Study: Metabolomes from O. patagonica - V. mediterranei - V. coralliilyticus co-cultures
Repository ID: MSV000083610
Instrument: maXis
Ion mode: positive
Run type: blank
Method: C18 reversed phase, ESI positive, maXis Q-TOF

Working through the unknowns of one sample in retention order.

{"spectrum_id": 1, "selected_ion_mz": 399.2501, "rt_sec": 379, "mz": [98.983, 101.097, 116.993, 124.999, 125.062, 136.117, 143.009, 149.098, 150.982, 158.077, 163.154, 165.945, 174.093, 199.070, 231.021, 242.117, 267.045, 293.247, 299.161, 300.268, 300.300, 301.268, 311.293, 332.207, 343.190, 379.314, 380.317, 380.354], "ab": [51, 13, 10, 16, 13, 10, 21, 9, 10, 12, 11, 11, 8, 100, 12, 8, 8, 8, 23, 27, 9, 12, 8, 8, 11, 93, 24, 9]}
Ion formula probably C18H40O7P+. Some main peaks are unassigned, so the spectrum may be mixed.

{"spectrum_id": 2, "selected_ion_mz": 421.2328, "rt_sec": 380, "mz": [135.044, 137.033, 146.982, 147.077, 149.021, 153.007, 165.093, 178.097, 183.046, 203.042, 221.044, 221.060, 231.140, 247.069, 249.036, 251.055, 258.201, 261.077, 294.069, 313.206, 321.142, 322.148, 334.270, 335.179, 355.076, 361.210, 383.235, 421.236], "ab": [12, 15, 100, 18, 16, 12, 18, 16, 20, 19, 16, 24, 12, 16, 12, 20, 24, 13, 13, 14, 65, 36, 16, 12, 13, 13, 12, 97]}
Tentatively Tri(butoxyethyl)phosphate, CCCCOCCOP(=O)(OCCOCCCC)OCCOCCCC (C18H39O7P, [M+Na]+).

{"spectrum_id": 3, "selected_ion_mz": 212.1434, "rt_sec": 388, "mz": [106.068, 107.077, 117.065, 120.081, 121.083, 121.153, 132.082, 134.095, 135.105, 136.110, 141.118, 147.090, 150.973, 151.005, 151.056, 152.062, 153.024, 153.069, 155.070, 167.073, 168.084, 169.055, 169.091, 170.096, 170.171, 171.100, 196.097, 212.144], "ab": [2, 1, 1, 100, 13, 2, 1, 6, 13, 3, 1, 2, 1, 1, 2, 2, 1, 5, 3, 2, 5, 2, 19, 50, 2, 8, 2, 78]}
Losses from the precursor: C3H6 to 170.096. Tentative formulas, best first: C15H18N+, score 0.91. Top candidate: [M+H]+ of C15H17N. Assuming C15H18N+: peaks explained: 170.096 C12H12N+, 120.081 C8H10N+.

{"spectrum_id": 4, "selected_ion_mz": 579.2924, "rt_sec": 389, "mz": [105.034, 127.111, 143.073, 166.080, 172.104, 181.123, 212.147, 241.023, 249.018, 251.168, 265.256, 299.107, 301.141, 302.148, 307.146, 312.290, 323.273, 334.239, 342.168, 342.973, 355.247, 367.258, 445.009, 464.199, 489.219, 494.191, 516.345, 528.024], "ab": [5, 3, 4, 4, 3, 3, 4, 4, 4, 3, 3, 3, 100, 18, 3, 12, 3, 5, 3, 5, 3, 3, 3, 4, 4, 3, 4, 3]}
Ion formula probably C32H44NaO8+. Confidence 0.69.
Peak formulas, by exact mass: 301.141 C16H22NaO4+; 105.034 C7H5O+

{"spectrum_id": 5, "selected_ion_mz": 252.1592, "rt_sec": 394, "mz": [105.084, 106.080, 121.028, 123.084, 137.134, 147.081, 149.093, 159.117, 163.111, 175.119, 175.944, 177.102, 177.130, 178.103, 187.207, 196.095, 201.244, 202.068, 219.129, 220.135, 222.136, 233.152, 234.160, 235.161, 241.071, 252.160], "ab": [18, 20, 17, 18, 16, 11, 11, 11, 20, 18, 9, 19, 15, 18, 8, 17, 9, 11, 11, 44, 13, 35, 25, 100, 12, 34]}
Composition C14H22NO3+; not identified further. Some main peaks are unassigned, so the spectrum may be mixed.

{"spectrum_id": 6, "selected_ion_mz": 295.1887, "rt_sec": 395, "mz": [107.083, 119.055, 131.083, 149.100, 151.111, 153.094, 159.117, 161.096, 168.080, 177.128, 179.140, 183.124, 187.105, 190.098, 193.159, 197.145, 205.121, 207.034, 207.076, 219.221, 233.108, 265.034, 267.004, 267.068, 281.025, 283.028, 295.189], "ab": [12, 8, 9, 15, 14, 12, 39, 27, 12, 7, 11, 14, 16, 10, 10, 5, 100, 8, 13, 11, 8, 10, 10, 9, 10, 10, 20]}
By mass alone: 159.117 C12H15+. Tentative formulas, best first: C17H27O4+, score 0.25.

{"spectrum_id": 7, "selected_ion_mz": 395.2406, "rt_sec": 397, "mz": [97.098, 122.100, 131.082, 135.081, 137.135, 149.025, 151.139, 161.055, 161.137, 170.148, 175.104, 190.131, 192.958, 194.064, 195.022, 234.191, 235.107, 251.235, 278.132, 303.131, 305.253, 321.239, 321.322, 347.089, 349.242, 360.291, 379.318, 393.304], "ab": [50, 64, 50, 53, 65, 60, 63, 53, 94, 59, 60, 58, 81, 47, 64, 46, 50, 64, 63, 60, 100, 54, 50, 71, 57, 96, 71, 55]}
Losses from the precursor: C2H2O3 to 321.239.

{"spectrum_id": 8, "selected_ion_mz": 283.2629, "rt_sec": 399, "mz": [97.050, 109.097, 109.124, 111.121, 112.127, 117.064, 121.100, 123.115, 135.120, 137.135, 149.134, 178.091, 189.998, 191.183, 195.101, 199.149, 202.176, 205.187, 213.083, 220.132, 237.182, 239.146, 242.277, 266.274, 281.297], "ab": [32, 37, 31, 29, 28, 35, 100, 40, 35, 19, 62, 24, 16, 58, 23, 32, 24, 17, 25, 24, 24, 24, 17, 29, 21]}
Ion C18H35O2+, likely [M+H]+ of C18H34O2; structure open. Some main peaks are unassigned, so the spectrum may be mixed.
